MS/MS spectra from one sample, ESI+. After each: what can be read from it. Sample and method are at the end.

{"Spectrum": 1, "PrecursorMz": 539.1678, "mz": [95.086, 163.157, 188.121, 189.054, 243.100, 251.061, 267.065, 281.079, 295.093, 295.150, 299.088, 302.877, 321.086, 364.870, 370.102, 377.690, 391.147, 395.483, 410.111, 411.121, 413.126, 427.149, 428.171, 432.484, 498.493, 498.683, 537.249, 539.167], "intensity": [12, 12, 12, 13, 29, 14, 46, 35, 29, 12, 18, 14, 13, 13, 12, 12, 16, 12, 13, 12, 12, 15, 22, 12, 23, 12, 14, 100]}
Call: The ion is C30H28NaO8+. A better scan would help confirm this. Retention 7.2 min.

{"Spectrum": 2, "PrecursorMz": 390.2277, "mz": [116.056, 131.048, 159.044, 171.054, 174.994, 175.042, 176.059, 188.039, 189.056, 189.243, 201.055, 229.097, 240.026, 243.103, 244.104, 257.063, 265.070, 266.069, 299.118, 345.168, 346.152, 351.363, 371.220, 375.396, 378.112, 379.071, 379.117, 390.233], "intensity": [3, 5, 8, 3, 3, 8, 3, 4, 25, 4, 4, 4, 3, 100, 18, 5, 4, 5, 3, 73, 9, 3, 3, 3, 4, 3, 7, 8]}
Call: Ion formula probably C22H32NO5+. Retention 7.2 min.
Peak assignments: 345.168: C20H25O5+; 243.103: C15H15O3+; 189.056: C11H9O3+; 159.044: C10H7O2+; 131.048: C9H7O+

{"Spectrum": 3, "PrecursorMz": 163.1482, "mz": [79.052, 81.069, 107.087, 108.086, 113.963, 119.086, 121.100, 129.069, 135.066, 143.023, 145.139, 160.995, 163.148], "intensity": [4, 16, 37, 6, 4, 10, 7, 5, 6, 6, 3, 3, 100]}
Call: The ion is C12H19+. A better scan would help confirm this. Retention 7.1 min.
Peak assignments: 163.148: C12H19+ (precursor); 121.100: C9H13+; 119.086: C9H11+; 107.087: C8H11+; 81.069: C6H9+

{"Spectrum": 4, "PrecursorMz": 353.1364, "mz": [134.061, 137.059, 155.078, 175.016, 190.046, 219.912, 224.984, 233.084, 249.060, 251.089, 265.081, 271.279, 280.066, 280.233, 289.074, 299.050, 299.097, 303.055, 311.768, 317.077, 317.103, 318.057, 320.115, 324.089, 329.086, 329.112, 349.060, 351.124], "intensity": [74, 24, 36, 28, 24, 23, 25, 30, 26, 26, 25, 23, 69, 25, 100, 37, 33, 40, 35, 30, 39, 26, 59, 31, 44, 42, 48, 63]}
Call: Ion formula probably C21H21O5+. A better scan would help confirm this. Some main peaks are unassigned, so the spectrum may be mixed. Retention 7.1 min.

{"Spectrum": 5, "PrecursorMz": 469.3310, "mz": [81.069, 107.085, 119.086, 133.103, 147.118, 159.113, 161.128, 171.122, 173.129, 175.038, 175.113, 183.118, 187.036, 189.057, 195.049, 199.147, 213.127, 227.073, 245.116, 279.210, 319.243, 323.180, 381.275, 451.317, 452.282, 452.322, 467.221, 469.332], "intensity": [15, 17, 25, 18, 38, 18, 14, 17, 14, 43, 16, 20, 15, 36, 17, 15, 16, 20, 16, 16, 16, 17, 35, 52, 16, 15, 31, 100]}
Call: The ion is C30H45O4+. Retention 7.2 min.

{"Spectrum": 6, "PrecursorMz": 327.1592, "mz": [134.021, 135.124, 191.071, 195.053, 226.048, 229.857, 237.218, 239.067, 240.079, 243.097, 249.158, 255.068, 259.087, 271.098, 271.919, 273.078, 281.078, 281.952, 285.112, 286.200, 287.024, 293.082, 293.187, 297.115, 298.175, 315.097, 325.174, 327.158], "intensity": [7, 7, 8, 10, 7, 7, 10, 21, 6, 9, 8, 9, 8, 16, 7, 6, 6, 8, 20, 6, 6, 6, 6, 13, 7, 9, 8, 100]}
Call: Ion formula probably C20H23O4+. Retention 7.2 min.

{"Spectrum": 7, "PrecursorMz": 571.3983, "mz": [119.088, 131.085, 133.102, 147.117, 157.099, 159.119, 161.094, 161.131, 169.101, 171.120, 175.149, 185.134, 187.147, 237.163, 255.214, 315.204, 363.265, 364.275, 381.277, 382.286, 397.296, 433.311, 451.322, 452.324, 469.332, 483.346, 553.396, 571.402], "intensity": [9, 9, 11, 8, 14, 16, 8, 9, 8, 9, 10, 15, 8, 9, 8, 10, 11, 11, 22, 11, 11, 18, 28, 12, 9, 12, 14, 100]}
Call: Ion formula probably C35H55O6+. Retention 7.2 min.
Peak assignments: 571.402: C35H55O6+ (precursor); 483.346: C31H47O4+; 469.332: C30H45O4+; 451.322: C30H43O3+; 397.296: C23H41O5+; 381.277: C26H37O2+; 237.163: C18H21+; 187.147: C14H19+; 185.134: C14H17+; 175.149: C13H19+; 169.101: C13H13+; 147.117: C11H15+; 133.102: C10H13+; 131.085: C10H11+

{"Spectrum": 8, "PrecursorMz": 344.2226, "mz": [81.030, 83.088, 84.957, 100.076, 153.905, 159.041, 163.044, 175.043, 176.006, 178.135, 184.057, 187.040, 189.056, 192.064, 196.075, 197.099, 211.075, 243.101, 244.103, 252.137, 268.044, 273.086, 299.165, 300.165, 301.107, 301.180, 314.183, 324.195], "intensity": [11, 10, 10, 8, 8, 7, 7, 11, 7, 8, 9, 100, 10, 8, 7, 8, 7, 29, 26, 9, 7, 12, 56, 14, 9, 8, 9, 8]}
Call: Ion formula probably C21H30NO3+. Retention 7.3 min.
Peak assignments: 301.180: C19H25O3+; 299.165: C19H23O3+; 243.101: C15H15O3+; 192.064: C10H10NO3+; 189.056: C11H9O3+; 187.040: C11H7O3+; 100.076: C5H10NO+

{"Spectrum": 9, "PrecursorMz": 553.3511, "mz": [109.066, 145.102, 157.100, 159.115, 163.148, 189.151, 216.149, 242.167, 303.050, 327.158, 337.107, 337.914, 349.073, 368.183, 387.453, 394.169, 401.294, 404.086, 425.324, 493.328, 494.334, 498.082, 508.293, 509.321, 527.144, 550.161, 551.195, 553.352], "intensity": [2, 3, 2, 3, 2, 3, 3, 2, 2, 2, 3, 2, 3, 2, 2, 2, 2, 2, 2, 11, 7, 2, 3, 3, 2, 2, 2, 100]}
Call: Ion formula probably C32H50NaO6+. A better scan would help confirm this. Retention 7.1 min.

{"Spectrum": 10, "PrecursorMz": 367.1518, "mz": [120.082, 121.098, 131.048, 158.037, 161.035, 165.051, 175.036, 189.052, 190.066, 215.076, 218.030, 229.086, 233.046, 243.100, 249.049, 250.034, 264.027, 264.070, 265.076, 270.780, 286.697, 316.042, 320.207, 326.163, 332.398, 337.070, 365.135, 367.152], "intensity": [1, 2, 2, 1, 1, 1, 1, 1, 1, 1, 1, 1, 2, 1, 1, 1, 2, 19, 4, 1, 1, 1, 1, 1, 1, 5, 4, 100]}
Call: Ion formula probably C20H24NaO5+. A better scan would help confirm this. Retention 7.2 min.

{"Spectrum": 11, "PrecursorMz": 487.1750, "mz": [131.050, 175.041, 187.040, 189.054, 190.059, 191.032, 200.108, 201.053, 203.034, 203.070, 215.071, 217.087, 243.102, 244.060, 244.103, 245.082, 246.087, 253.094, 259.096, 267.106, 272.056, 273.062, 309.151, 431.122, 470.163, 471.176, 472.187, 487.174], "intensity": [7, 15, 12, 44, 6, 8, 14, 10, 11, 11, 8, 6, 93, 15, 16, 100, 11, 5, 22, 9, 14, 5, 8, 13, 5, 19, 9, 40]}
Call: Ion C29H27O7+, likely [M+H]+ of C29H26O7; structure open. Retention 7.2 min.
Peak assignments: 487.174: C29H27O7+ (precursor); 309.151: C20H21O3+; 259.096: C15H15O4+; 245.082: C14H13O4+; 243.102: C15H15O3+; 217.087: C13H13O3+; 215.071: C13H11O3+; 203.070: C12H11O3+; 203.034: C11H7O4+; 201.053: C12H9O3+; 191.032: C10H7O4+; 189.054: C11H9O3+; 187.040: C11H7O3+; 131.050: C9H7O+

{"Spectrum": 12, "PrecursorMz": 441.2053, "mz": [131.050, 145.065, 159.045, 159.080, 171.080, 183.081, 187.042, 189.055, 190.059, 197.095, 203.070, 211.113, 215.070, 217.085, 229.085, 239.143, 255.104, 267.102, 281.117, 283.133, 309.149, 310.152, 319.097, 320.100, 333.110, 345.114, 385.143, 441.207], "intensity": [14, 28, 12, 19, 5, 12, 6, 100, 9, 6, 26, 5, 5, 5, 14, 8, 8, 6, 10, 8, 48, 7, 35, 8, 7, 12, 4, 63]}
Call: Reads as calcium adduct ion (CaC17H39NO7S+). Retention 7.1 min.

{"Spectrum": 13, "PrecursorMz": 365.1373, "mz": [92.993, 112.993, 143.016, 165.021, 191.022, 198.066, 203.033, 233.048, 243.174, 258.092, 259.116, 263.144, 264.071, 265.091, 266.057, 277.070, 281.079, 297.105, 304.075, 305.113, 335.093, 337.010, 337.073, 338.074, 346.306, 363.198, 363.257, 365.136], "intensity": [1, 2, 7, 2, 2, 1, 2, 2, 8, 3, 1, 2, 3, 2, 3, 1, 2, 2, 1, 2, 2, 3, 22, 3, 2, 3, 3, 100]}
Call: The ion is C20H22NaO5+. This ion alone may not settle the call. Retention 7.1 min.

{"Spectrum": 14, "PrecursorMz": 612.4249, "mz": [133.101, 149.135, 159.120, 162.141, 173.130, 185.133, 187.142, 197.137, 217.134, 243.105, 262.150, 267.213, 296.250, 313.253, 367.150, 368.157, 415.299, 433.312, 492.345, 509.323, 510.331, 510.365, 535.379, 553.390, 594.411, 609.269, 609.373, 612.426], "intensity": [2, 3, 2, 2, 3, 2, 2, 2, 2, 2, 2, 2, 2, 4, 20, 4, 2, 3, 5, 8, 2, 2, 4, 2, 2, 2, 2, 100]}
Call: Ion formula probably C37H58NO6+. A better scan would help confirm this. Retention 7.2 min.

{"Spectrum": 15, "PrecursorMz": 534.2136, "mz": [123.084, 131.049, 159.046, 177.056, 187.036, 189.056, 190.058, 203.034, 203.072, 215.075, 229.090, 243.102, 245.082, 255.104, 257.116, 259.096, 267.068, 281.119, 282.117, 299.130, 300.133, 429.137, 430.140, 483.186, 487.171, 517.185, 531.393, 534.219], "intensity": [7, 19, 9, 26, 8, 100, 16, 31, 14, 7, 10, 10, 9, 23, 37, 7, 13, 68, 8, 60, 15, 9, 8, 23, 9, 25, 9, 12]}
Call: Ion formula probably C30H32NO8+. This ion alone may not settle the call. Retention 7.2 min.
Peak assignments: 517.185: C30H29O8+; 487.171: C29H27O7+; 282.117: C10H20NO8+; 281.119: C18H17O3+; 259.096: C15H15O4+; 257.116: C16H17O3+; 245.082: C14H13O4+; 243.102: C15H15O3+; 229.090: C7H17O8+; 215.075: C6H15O8+; 203.072: C12H11O3+; 203.034: C11H7O4+; 189.056: C11H9O3+; 131.049: C9H7O+

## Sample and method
Organism or sample type: Citrus sinensis
MS platform: maXis 4G
Preparation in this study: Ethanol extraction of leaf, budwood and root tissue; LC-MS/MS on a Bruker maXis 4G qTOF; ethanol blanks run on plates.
Run details: strain: Parson Brown scion; health: Sick; material: Roots; extract: ethanol; genotype: rootstock Sour Orange; disease rating: 4; setting: orchard grove
Data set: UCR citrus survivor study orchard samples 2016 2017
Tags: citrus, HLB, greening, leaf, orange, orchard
